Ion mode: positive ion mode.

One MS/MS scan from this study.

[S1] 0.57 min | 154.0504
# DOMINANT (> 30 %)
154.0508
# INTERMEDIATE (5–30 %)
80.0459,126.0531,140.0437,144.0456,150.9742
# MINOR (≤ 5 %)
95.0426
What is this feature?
Tentative composition C7H8NO3+. A better scan would help confirm this.
